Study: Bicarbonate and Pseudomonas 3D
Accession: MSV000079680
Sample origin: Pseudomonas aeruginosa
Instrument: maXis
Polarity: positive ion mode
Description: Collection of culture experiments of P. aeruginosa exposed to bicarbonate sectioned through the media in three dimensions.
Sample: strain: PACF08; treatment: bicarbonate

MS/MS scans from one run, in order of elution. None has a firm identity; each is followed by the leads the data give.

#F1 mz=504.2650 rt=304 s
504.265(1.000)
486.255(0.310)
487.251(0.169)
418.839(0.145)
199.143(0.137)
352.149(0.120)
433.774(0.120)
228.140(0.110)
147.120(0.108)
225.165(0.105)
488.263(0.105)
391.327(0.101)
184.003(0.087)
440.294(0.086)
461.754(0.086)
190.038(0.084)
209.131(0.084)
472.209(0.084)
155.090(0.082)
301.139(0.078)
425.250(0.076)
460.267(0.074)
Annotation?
Mass differences fit H2O to 486.255.

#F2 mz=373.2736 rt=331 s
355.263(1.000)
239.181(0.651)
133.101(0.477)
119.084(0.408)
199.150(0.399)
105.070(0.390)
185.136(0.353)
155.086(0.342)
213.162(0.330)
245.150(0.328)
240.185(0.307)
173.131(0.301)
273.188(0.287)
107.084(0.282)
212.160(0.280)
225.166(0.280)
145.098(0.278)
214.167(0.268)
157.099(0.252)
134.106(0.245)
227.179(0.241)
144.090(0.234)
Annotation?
Composition C24H37O3+; not identified further. Some main peaks are unassigned, so the spectrum may be mixed.

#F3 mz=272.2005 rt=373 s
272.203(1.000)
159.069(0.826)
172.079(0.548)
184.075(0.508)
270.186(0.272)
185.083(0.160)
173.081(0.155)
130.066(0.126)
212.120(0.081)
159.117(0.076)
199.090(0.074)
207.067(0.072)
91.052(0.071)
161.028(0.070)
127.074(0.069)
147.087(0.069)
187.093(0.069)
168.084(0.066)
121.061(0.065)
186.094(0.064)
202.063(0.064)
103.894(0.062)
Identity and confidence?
Low-mass fragments fit 159.117 C12H15+, 130.066 C9H8N+. Often a marker: 130.066 (indole methylene); isomers are possible.

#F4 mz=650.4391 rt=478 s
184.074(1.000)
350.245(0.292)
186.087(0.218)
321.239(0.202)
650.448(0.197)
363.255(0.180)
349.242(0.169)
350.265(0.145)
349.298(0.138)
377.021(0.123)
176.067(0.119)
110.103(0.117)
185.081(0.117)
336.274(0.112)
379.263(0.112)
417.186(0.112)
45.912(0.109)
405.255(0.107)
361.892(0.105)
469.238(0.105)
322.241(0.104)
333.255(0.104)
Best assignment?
Likely the lipid PC 25:1;O (C33H64NO9P, [M+H]+).
Assigned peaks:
349.298 = C22H39NO2+•
349.242 = C24H31NO+•
336.274 = C17H38NO5+
185.081 = C9H13O4+

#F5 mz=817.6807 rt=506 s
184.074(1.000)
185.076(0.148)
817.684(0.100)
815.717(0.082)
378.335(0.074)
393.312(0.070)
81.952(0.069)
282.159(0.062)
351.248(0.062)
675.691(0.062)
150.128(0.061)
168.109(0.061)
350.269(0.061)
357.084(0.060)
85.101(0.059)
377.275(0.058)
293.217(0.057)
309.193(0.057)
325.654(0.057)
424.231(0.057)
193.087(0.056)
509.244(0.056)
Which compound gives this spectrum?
Tentatively the lipid PC O-38:2 (C46H90NO7P, [M+NH4]+).
Assigned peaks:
817.684 = precursor
378.335 = C24H44NO2+
350.269 = C21H36NO3+
193.087 = C11H13O3+
150.128 = C10H16N+
85.101 = C6H13+

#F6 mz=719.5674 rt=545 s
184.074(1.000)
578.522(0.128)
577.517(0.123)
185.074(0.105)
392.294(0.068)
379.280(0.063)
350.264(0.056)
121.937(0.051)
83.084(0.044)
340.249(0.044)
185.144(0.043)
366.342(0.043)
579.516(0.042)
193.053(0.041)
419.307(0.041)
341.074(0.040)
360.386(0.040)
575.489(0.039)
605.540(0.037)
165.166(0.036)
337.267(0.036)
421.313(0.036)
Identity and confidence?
Ion formula probably C39H80N2O7P+.
Assigned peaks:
578.522 = C33H73NO4P+ (C6H7NO3 lost)
340.249 = C19H34NO4+
83.084 = C6H11+

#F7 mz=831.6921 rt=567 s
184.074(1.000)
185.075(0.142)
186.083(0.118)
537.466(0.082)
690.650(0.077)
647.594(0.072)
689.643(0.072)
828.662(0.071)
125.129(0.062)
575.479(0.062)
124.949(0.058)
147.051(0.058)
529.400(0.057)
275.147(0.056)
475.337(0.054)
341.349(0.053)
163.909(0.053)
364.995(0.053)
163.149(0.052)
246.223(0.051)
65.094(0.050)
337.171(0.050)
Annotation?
Ion formula probably C47H96N2O7P+.
Assigned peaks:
690.650 = C41H89NO4P+ (C6H7NO3 lost)
575.479 = C33H68O5P+
246.223 = C17H28N+
184.074 = C5H15NO4P+
163.149 = C12H19+

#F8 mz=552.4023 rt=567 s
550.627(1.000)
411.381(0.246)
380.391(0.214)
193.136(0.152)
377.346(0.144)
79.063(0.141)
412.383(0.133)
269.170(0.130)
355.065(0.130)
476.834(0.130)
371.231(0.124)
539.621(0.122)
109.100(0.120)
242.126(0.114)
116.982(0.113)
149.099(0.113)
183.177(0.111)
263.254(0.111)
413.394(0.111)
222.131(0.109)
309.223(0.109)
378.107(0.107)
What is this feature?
Ion formula probably C28H59NO7P+.

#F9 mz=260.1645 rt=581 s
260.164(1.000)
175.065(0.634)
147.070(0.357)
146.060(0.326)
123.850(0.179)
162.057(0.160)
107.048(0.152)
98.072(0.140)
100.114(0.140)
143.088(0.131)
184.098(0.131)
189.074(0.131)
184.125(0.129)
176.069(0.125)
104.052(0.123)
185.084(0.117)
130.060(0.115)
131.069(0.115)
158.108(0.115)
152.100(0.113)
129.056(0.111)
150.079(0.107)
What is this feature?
Composition C16H22NO2+; not identified further. Some main peaks are unassigned, so the spectrum may be mixed.

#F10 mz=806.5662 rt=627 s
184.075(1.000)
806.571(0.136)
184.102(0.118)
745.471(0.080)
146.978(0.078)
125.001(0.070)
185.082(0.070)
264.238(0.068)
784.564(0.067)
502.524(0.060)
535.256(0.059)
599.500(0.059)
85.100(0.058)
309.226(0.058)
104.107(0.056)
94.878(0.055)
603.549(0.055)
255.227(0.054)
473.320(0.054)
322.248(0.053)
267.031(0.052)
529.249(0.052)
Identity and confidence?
Likely the lipid PC 38:6 (C46H80NO8P, [M+H]+).
Assigned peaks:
806.571 = precursor
599.500 = C39H67O4+
322.248 = C16H37NO3P+
185.082 = C9H13O4+
184.075 = C12H10NO+
104.107 = C5H14NO+
85.100 = C6H13+

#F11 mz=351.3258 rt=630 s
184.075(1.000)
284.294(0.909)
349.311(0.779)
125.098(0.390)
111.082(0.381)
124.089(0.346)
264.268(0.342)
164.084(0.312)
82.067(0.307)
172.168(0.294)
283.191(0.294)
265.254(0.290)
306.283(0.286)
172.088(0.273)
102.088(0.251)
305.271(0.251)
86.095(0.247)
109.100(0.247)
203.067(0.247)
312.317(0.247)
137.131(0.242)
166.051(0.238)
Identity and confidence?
Low-mass fragments fit 111.082 C7H11O+, 86.095 C5H12N+.

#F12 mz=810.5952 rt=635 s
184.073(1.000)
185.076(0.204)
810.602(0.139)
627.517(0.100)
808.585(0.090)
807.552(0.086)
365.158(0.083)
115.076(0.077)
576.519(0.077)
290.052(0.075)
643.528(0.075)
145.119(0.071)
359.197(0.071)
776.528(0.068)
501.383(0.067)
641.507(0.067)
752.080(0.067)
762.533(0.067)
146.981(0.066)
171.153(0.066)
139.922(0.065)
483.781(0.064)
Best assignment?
Tentatively the lipid PC 38:4 (C46H84NO8P, [M+H]+).
Assigned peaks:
810.602 = precursor
643.528 = C41H71O5+ (C5H14NO3P lost)
641.507 = C34H74O8P+ (C12H11N lost)
359.197 = C18H32O5P+
184.073 = C5H15NO4P+
115.076 = C6H11O2+

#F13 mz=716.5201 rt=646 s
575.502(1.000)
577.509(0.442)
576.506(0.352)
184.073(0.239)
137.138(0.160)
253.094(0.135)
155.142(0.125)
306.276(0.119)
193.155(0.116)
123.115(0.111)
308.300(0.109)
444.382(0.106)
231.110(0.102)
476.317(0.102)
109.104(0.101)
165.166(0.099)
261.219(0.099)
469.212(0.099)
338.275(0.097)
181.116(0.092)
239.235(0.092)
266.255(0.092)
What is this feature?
Ion formula probably C39H75NO8P+. Likely class: Glycerophospholipids.
Assigned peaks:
575.502 = C37H67O4+ (C2H8NO4P lost)
444.382 = C29H50NO2+
261.219 = C18H29O+
253.094 = C12H15NO5+•
239.235 = C16H31O+
184.073 = C5H15NO4P+
155.142 = C10H19O+
123.115 = C9H15+

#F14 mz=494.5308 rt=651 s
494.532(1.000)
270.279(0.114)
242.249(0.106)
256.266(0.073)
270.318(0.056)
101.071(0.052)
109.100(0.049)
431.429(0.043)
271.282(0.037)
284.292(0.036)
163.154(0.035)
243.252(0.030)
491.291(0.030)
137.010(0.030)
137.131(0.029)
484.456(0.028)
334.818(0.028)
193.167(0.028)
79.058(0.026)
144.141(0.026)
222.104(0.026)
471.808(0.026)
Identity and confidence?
Low-mass fragments fit 163.154 C6H19N4O+, 101.071 C4H9N2O+.

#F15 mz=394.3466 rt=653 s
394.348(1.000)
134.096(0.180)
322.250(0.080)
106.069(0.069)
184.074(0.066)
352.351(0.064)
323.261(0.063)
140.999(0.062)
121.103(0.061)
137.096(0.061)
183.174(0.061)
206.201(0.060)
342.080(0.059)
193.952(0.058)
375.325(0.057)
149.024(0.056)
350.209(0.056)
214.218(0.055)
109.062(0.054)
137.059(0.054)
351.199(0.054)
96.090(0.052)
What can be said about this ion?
Low-mass fragments fit 134.096 C9H12N+.
